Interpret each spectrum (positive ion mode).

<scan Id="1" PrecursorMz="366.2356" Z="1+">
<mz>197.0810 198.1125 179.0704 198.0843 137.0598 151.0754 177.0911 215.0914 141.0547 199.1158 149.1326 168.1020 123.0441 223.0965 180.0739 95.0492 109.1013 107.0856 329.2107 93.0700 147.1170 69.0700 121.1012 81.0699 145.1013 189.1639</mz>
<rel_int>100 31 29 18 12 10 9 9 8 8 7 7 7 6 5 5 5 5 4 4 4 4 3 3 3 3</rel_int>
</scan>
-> Ion C21H33O5+, likely [M+H]+ of C21H32O5; structure open. What was isolated is the M+1 isotope of that ion. Eluted at 5.5 min.

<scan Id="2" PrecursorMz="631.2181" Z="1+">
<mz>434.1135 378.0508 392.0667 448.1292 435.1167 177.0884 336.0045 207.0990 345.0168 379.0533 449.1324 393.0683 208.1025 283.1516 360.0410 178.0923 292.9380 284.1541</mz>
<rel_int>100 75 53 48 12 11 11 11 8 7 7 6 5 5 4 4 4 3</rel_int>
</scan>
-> No confident formula. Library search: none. Eluted at 5.5 min.

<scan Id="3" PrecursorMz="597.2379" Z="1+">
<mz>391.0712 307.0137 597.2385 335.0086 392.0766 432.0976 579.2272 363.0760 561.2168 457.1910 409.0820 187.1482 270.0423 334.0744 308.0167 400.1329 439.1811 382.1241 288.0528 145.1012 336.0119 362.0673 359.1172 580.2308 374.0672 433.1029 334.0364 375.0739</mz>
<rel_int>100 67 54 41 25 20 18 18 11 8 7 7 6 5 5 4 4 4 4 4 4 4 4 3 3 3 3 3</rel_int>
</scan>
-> Mass differences fit H2O to 579.2272, 2 H2O to 561.2168. Formula candidates: C30H37N4O7S+ (100% of fragment height). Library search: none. Eluted at 5.5 min.

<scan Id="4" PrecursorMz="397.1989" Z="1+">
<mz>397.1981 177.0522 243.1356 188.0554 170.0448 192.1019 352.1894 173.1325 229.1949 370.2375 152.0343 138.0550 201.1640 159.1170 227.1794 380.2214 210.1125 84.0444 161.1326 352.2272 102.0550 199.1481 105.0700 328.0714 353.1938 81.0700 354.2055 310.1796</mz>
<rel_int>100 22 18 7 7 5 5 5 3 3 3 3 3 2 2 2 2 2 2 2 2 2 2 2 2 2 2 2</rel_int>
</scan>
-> Ion C22H30NaO5+, likely [M+Na]+ of C22H30O5; structure open. Eluted at 5.5 min.

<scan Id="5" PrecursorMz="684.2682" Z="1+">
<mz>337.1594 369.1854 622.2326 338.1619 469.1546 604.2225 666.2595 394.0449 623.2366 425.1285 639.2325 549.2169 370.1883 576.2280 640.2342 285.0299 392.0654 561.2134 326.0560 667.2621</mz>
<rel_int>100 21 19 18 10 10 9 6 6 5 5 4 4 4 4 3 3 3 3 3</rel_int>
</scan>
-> Formula candidates: C39H39N3NaO7+ (90% of fragment height). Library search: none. Eluted at 5.5 min.

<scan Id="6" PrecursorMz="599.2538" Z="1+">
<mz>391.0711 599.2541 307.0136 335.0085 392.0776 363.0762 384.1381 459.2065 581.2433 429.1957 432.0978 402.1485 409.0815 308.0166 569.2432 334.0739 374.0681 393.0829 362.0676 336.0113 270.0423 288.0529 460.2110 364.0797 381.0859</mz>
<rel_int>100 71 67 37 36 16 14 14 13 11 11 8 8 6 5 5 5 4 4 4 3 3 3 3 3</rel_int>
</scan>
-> Mass differences fit H2O to 581.2433. Formula candidates: C30H39N4O7S+ (97% of fragment height). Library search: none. Eluted at 5.5 min.

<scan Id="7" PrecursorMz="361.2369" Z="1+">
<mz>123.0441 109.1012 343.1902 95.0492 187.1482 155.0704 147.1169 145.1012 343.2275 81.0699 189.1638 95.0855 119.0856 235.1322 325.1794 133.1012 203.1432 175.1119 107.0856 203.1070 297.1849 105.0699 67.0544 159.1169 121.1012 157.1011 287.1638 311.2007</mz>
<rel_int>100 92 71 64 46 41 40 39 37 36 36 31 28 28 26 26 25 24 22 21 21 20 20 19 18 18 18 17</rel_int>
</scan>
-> Mass differences fit H2O to 343.2275. Ion C22H33O4+, likely [M+H]+ of C22H32O4; structure open. Class: Prenol lipids. Eluted at 5.5 min.

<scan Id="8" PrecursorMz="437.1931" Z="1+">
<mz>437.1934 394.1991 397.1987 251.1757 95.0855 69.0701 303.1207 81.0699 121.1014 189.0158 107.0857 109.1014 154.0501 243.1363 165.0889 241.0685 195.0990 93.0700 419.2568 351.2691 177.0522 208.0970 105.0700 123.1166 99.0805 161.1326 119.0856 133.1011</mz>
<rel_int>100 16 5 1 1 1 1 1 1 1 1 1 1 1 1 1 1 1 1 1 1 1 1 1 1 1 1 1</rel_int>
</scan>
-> Tentative composition C24H30NaO6+. Eluted at 5.5 min.

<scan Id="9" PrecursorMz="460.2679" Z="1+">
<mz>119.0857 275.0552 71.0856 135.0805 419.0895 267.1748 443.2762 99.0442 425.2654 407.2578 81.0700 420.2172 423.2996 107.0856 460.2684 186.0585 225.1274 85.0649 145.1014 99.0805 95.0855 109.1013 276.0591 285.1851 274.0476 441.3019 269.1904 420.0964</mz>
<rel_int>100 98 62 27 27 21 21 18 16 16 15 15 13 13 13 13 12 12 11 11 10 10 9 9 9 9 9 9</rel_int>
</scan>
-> Tentative composition C26H38NO6+. A better scan would help confirm this. Eluted at 5.5 min.

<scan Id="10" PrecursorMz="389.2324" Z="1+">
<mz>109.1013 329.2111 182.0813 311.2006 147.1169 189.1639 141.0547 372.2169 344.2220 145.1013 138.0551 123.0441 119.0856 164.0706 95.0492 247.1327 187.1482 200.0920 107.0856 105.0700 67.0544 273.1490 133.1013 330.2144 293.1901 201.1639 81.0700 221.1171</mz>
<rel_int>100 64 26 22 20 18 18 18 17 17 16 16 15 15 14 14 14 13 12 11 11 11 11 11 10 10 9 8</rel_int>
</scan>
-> Mass differences fit C2H4O2 to 329.2111. Ion C23H33O5+, likely [M+H]+ of C23H32O5; structure open. Class: Prenol lipids. Eluted at 5.6 min.

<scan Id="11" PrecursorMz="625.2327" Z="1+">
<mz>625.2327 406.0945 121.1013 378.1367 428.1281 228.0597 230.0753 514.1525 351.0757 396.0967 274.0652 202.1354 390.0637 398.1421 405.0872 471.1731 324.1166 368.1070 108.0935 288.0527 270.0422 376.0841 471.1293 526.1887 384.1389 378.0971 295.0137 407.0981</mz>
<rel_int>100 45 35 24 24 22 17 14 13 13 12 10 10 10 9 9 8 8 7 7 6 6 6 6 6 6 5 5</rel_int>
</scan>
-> Fragments with one fitting formula: 121.1013 C9H13+. Formula candidates: C20H42N4O16P+ (100% of fragment height). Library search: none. Eluted at 5.6 min.

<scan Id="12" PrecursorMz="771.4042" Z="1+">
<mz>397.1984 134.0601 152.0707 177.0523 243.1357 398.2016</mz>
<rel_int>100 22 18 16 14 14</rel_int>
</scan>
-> Tentative composition C44H60NaO10+. Eluted at 5.6 min.

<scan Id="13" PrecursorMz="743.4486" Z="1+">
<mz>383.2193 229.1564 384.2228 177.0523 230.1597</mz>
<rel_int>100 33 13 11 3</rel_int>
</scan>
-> Tentative composition C44H64NaO8+. Eluted at 5.6 min.

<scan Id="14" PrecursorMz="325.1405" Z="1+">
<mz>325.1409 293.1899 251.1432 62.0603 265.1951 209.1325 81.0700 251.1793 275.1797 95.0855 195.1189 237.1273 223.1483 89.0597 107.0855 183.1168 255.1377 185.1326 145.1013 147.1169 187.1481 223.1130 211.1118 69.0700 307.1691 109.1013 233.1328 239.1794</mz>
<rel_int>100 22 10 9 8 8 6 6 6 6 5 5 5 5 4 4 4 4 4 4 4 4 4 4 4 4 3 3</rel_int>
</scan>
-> Ion C18H22NaO4+, likely [M+Na]+ of C18H22O4; structure open. This ion alone may not settle the call. Eluted at 5.6 min.

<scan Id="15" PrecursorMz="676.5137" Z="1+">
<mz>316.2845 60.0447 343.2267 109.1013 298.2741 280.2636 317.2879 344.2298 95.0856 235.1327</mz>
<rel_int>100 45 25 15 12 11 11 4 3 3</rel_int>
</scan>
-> Fragments with one fitting formula: 109.1013 C8H13+, 60.0447 C2H6NO+. Formula candidates: C40H70NO7+ (85% of fragment height). Top candidate: [M+H]+ of C40H69NO7. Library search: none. Eluted at 5.6 min.

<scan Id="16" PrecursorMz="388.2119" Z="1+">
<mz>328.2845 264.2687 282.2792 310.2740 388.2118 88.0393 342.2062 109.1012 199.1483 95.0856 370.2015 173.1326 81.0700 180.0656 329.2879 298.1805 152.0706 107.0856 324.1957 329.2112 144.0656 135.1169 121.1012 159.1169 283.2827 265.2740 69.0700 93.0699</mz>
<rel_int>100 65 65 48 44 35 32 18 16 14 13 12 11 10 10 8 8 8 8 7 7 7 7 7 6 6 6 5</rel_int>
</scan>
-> Mass differences fit H2O to 370.2015, CH2O2 to 342.2062. Composition C22H30NO5+; not identified further. A better scan would help confirm this. Much of the strong signal is not assigned to this ion. Eluted at 5.7 min.

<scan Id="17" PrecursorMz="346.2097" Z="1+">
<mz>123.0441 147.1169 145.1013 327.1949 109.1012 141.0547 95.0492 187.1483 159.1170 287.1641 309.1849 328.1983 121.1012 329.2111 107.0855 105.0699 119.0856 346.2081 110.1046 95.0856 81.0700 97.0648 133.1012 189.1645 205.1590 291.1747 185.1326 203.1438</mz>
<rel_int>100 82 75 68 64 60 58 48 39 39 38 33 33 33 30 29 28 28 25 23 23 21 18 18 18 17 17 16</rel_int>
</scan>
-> Tentative composition C21H29O4+. What was isolated is the M+1 isotope of that ion. Eluted at 5.7 min.

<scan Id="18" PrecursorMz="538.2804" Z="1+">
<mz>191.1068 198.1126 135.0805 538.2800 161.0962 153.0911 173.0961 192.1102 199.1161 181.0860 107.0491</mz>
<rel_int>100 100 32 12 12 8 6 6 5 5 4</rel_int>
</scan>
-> Formula candidates: C31H40NO7+ (90% of fragment height). Assuming C31H40NO7+: assigned ions: 198.1126 C10H16NO3+, 191.1068 C12H15O2+, 135.0805 C9H11O+. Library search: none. Eluted at 5.7 min.

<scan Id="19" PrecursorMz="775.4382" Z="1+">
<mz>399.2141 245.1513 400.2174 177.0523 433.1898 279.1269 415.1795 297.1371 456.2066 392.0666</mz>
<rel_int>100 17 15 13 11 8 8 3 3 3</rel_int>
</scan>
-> Ion C44H64NaO10+, likely [2M+Na]+ of C22H32O5; structure open. Class: Prenol lipids. This ion alone may not settle the call. Eluted at 5.7 min.

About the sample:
Organism or sample type: Alternaria
Instrument: Q Exactive
Preparation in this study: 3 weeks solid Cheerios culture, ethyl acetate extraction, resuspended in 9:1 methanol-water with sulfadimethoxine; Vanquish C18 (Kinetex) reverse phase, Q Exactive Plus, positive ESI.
Extract: ethyl acetate
Time: 3 weeks
Method: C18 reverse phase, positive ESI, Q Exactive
Material: fungal culture extract
Data set: Chemical and Genetic Fungal Diversity
Tags: LCMS, ALTERNARIA
